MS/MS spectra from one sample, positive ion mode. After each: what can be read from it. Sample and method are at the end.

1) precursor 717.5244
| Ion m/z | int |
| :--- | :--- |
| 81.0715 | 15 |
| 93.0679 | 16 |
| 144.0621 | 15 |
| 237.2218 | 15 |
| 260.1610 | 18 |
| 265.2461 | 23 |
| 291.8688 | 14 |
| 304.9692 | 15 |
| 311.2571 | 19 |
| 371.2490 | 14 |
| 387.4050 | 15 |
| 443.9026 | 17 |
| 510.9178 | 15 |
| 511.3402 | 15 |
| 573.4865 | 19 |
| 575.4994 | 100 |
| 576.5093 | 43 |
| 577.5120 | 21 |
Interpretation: Tentative composition C39H75NO8P+. The selected precursor is its M+1 isotope peak. RT = 11.0 min

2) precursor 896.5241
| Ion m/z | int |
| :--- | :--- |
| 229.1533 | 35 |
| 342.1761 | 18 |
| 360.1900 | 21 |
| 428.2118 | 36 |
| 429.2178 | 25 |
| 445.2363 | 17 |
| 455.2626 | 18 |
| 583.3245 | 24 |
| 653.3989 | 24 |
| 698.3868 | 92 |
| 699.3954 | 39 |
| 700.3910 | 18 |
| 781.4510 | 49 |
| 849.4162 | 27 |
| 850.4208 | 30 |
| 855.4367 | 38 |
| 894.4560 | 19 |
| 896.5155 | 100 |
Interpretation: Tentative composition C45H70N9O10+. This ion alone may not settle the call. Confidence 0.50. RT = 4.2 min

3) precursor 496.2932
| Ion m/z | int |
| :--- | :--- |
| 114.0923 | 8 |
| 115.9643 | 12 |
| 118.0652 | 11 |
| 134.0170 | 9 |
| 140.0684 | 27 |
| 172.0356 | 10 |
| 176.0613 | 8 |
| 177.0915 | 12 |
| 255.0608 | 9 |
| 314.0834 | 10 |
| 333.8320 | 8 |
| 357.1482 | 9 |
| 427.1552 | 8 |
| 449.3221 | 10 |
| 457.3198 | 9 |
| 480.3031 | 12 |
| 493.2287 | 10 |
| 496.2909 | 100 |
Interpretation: Fragments with one fitting formula: 118.0652 C8H8N+, 114.0923 C6H12NO+. Formula: undetermined. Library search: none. RT = 9.1 min

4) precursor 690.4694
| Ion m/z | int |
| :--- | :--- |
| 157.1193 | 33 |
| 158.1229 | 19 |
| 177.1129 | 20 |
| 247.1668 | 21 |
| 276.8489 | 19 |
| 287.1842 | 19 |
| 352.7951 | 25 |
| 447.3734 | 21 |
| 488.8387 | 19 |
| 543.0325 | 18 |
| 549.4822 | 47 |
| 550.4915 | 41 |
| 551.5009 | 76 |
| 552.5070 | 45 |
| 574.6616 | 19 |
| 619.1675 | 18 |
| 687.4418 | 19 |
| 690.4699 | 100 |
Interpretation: Candidate ion formulas, none certain: C36H69NO9P+ 0.09. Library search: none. RT = 10.2 min

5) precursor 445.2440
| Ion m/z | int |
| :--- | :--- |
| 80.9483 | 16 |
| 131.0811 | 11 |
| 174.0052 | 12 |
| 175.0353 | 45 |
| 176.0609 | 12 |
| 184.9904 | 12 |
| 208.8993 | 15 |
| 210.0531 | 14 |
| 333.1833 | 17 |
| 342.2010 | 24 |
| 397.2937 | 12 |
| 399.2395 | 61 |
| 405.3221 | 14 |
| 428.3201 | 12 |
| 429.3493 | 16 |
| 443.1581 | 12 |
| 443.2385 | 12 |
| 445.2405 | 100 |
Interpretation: Losses from the precursor: CH2O2 to 399.2395. Candidate ion formulas, none certain: C23H33N4O5+ 0.14. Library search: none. RT = 11.5 min

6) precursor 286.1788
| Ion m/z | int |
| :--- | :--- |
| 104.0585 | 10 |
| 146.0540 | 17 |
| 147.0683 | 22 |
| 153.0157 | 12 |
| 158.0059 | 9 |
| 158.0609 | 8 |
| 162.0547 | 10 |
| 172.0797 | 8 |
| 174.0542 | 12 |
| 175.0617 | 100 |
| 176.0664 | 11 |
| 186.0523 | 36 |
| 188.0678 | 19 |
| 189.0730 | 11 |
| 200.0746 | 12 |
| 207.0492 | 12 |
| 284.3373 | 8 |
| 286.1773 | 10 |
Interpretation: Main product ions: 174.0542 C10H8NO2+, 162.0547 C9H8NO2+. Tentative composition C18H24NO2+. Confidence 0.66. RT = 7.9 min.
Structure candidates for C18H23NO2 [M+H]+, most likely first: 1-hydroxy-2-(non-1-en-1-yl)quinolin-4-one, CCCCCCCC=Cc1cc(=O)c2ccccc2n1O 0.12 | none of these 0.88

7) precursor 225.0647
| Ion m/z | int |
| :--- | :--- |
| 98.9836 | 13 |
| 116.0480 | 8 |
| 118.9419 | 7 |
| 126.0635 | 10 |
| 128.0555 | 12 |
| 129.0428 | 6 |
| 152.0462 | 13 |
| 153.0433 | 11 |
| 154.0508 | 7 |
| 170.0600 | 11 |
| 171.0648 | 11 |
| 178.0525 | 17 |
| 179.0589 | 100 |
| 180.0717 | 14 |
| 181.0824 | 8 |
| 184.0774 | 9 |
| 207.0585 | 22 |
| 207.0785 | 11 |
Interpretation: Losses from the precursor: CH2O2 to 179.0589. Peaks explained: 179.0589 C12H7N2+, 170.0600 C11H8NO+, 116.0480 C8H6N+. Tentatively phenazine-1-carboxylic acid, O=C(O)c1cccc2nc3ccccc3nc12 or a related isomer (C13H8N2O2, [M+H]+). Confidence 0.65. RT = 5.1 min.
Structure candidates for C13H8N2O2 [M+H]+, most likely first: phenazine-1-carboxylic acid, O=C(O)c1cccc2nc3ccccc3nc12 0.43 | none of these 0.57

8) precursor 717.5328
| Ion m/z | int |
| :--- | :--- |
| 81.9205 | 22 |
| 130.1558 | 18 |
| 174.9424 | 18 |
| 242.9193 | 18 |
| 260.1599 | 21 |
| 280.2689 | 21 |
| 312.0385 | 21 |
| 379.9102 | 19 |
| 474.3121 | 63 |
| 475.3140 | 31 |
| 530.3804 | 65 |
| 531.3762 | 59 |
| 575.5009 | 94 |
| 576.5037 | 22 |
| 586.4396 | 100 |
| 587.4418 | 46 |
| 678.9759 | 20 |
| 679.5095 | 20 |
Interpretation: Candidate ion formulas, none certain: C40H79O6P2+ 0.17. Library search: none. RT = 11.9 min

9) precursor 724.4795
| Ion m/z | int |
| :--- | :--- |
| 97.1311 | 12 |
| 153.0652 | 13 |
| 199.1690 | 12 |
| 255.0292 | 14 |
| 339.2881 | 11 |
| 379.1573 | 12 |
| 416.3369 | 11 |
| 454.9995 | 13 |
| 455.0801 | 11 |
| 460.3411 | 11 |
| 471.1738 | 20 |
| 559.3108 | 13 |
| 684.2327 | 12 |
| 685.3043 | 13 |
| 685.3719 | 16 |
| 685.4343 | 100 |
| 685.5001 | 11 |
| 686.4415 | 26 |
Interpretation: Candidate ion formulas, none certain: C43H66NO8+ 0.13. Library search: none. RT = 8.4 min

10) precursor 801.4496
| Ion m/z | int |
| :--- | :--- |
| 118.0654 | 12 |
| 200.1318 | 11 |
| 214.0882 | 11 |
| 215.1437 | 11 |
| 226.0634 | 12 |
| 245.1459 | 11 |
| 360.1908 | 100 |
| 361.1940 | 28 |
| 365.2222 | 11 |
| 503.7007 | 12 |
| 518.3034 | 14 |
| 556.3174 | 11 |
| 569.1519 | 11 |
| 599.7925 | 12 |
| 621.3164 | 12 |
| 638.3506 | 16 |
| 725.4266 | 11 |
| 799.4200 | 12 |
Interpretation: Fragments with one fitting formula: 118.0654 C8H8N+. Formula: undetermined. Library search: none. RT = 4.9 min

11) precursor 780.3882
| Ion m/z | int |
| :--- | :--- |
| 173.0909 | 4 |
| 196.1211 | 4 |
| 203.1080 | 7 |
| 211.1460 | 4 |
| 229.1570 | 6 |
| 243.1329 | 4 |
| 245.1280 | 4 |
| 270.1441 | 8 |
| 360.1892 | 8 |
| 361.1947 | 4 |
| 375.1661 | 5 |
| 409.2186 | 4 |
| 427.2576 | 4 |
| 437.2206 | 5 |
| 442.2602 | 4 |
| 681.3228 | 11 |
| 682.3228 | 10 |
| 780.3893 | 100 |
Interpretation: Ion C37H55N7NaO10+, likely [M+Na]+ of C37H55N7O10; structure open. This ion alone may not settle the call. Confidence 0.74. RT = 3.9 min

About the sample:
Source given for the study: Homo sapiens
Acquired on: maXis
Preparation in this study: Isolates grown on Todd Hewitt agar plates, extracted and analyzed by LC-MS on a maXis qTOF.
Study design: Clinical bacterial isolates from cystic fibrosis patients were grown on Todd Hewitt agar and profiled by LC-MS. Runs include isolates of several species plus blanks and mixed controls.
Medium: Todd Hewitt agar
Material: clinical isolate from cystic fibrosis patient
Title: CF Strains Todd Hewitt Agar
Repository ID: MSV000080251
